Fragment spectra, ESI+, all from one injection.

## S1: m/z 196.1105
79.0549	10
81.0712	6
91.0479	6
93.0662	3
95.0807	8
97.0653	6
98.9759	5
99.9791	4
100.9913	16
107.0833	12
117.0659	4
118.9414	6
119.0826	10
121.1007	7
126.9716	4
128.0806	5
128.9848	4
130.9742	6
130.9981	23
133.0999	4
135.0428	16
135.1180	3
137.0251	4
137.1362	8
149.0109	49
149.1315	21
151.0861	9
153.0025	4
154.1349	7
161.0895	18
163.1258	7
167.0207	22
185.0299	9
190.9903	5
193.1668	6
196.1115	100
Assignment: Fragments with one fitting formula: 81.0712 C6H9+, 79.0549 C6H7+. It comes off at 8.4 min.

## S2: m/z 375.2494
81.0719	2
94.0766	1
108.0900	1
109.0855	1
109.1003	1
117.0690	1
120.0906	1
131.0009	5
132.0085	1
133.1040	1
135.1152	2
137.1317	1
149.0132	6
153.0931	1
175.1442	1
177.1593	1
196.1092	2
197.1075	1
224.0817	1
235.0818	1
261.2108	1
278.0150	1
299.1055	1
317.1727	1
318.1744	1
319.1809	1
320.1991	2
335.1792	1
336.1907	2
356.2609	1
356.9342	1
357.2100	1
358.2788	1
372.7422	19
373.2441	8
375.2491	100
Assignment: The ion is C21H36NaO4+. Another ion of the same compound would help confirm this. It comes off at 8.4 min.

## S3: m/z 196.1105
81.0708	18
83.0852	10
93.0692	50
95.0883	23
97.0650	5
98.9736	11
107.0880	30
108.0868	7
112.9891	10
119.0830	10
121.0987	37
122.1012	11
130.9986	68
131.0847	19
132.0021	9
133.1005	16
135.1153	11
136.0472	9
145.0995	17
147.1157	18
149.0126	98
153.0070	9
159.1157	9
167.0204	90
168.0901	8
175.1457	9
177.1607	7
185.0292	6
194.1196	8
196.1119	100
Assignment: Fragments with one fitting formula: 81.0708 C6H9+. It comes off at 8.5 min.

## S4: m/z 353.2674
81.0709	18 C6H9+
83.0866	10 C6H11+
85.0604	9
95.0848	45 C7H11+
107.0843	17 C8H11+
109.1010	27 C8H13+
119.0845	11 C9H11+
121.0990	23 C9H13+
122.1063	10
131.0865	8 C10H11+
135.1152	22 C10H15+
145.1000	13 C11H13+
146.1113	12
147.1179	15 C11H15+
149.1319	35 C11H17+
159.1125	24
161.1340	13
173.0318	11
173.1302	17 C13H17+
196.1143	10
243.2095	15 C18H27+
250.2100	11
255.1348	11
257.1704	9
261.2205	100 C18H29O+
262.2227	11
279.2327	13 C18H31O2+
311.1180	10
311.2492	13
314.1327	10
324.2202	9
333.3252	9
333.6729	10
335.2607	14
351.1435	12
353.2655	49 precursor
Assignment: C21H37O4+; most likely C21H36O4 as [M+H]+. No structure assigned. Confidence 0.84. It comes off at 8.5 min.

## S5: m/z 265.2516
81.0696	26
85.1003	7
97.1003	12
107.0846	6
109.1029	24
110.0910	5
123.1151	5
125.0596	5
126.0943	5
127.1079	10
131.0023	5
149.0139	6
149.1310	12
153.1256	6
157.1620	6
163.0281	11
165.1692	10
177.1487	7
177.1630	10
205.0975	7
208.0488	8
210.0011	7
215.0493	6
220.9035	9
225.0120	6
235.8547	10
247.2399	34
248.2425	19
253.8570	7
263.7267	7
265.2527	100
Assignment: The ion is C18H33O+. It comes off at 8.5 min.

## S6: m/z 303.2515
81.0688	17 C6H9+
82.0763	9
83.0860	19 C6H11+
85.1009	14 C6H13+
88.0393	15
91.0557	9
95.0861	26 C7H11+
96.0881	7
97.0985	12
118.9205	14
123.0802	9 C8H11O+
125.0942	7 C8H13O+
127.1558	11
141.1643	8 C10H21+
153.0910	11 C9H13O2+
155.0820	7
155.9775	10
158.8620	7
172.9827	8
180.0621	7
190.1113	10
191.0219	8
205.1156	9
211.2048	83 C14H27O+
212.2044	7
212.2379	8
228.9772	12
229.2162	7 C14H29O2+
230.2204	12
263.0995	7
265.2562	7
285.2426	100 C17H33O3+
292.1313	8
299.6749	11
301.3235	8
303.2545	7 precursor
Assignment: A weak lead: MG 14:0, C17H34O4, [M+H]+. Confidence 0.58. It comes off at 8.5 min.

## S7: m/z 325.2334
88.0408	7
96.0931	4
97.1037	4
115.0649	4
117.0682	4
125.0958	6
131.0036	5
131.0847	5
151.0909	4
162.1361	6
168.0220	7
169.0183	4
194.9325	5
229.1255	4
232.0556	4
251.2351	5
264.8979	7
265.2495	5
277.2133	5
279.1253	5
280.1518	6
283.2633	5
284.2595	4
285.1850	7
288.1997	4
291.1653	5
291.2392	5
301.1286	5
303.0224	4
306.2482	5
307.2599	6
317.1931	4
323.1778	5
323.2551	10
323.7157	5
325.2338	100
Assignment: The ion is C17H34NaO4+. Another ion of the same compound would help confirm this. It comes off at 8.5 min.

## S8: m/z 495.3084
83.0856	5 C6H11+
95.0861	4 C7H11+
98.9838	26 H4O4P+
109.1007	6 C8H13+
110.1030	5
111.1133	3
121.1005	5 C9H13+
123.1152	3
133.1024	4
135.1194	4
140.0675	5
149.1370	4
153.1626	4
155.0094	100 C3H8O5P+
161.0917	4
173.0203	29 C3H10O6P+
177.1101	4
184.0769	5
229.0455	50 C6H14O7P+
230.0457	3
245.0401	5
247.0566	19
306.2856	4
311.1897	3
323.2931	5 C21H39O2+
327.1930	5 C14H32O6P+
327.2896	39 C20H39O3+
335.1871	6
385.3190	3
439.3582	3
451.2505	3
457.3273	4
475.3379	6
480.3151	3
492.3771	4
495.3084	52 precursor
Assignment: Likely the lipid LPG O-18:2 (C24H47O8P, [M+H]+). Confidence 0.71. It comes off at 8.6 min.

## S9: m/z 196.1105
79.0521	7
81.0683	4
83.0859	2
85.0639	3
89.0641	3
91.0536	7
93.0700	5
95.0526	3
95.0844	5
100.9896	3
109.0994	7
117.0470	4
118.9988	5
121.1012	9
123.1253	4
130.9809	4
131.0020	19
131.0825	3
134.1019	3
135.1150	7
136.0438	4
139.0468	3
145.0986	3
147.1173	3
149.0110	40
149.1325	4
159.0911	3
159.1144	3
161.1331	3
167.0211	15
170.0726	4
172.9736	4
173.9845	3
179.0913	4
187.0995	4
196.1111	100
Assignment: Fragments with one fitting formula: 121.1012 C9H13+, 93.0700 C7H9+, 83.0859 C6H11+. It comes off at 8.6 min.

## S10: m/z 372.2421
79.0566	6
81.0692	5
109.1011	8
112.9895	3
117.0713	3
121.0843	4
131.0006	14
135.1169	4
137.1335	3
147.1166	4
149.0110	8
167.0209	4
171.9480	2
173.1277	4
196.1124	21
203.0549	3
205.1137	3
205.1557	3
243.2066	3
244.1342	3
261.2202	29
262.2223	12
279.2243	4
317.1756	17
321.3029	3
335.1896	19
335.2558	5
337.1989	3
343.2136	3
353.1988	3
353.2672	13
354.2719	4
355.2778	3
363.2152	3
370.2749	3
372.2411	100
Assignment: Fragments with one fitting formula: 147.1166 C11H15+, 137.1335 C10H17+, 135.1169 C10H15+, 121.0843 C5H13O3+, 109.1011 C8H13+. It comes off at 8.6 min.

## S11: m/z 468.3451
75.0435	2 C3H7O2+
85.1016	1
95.0852	1
98.9837	2 H4O4P+
99.0792	1
101.0601	1
124.0122	2
149.0946	3 C10H13O+
155.0075	3
173.0210	2
248.1609	1
283.1723	2
291.2288	1
294.3135	12 C20H40N+
295.3196	3
312.3247	1 C20H42NO+
313.3412	1
327.3233	2 C21H43O2+
392.2891	1 C20H43NO4P+
407.2898	2 C21H44O5P+
411.3591	1
425.2283	2
425.3026	31 C21H46O6P+
426.3060	7
427.3009	1
428.2135	1
431.3476	1
447.3691	1
448.3400	1
449.3390	1
450.3342	15 C23H49NO5P+
451.3391	4
465.3212	2
465.3432	1
466.3302	25
468.3442	100 precursor
Assignment: Likely the lipid LPE O-18:0 (C23H50NO6P, [M+H]+). Confidence 0.73. It comes off at 8.6 min.

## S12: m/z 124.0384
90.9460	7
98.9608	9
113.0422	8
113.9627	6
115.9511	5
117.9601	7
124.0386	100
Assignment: The ion is C6H6NO2+. A better scan would help confirm this. It comes off at 8.6 min.

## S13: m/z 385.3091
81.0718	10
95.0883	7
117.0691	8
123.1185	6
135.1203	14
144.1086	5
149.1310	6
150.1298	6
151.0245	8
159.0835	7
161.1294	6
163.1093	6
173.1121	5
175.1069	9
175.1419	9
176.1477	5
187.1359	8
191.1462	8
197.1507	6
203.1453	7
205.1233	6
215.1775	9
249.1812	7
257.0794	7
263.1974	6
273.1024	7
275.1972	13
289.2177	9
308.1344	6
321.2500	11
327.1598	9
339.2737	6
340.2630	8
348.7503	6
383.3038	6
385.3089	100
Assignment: The ion is C26H41O2+. A better scan would help confirm this. It comes off at 8.6 min.

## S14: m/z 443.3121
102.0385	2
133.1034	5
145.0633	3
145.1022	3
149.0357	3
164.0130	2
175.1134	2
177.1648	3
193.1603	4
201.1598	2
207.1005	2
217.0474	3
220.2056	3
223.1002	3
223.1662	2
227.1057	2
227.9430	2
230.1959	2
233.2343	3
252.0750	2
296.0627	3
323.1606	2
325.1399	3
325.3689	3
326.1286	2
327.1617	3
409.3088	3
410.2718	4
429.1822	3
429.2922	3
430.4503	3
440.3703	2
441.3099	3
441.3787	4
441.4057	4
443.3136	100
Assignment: The ion is C26H44NaO4+. Another ion of the same compound would help confirm this. It comes off at 8.7 min.

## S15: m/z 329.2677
81.0700	6 C6H9+
83.0862	6 C6H11+
95.0859	4 C7H11+
97.1012	5 C7H13+
121.1005	14 C9H13+
123.1152	7 C9H15+
135.1162	10 C10H15+
149.1307	7 C11H17+
187.2228	4
219.2085	22 C16H27+
220.2110	4
237.2199	62 C16H29O+
238.2234	16
255.2313	5 C16H31O2+
311.2566	34 C19H35O3+
312.2596	15
327.3809	100
329.2668	22 precursor
Assignment: The ion is C19H37O4+. Confidence 1.00. It comes off at 8.7 min.

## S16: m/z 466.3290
83.0838	2 C6H11+
133.0961	5
135.1195	4
140.0685	9 C7H10NO2+
141.1257	2 C9H17O+
142.0132	2
157.1057	2
223.1650	4
243.1750	3 C17H23O+
294.3136	52 C20H40N+
295.2102	2
295.3194	11
309.2693	3
311.2384	3
312.3236	12 C20H42NO+
313.3259	5
340.2839	2 C20H38NO3+
349.2060	2
351.2434	2
363.3102	2
366.3417	5
367.3396	2
368.2525	2 C17H39NO5P+
387.3264	3
392.2934	8 C20H43NO4P+
393.2853	2
396.1930	3
401.3359	2
423.2833	5 C21H44O6P+
429.3249	5
447.3514	8
448.3251	7
449.2837	3
463.3093	5
463.3409	6
466.3295	100 precursor
Assignment: A weak lead: LPE O-18:1, C23H48NO6P, [M+H]+. Confidence 0.58. It comes off at 8.7 min.

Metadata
Organism or sample type: Mus musculus
Mass spectrometer: maXis
Material: feces
Antibiotics: none
Genotype: wild type
Extract: ethanol-water (9:1)
Method: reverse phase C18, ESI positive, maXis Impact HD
Health: NASH, obesity, HCC
Strain: C57Bl/6
Treatment: high-fat diet
Time: 11 months
Project: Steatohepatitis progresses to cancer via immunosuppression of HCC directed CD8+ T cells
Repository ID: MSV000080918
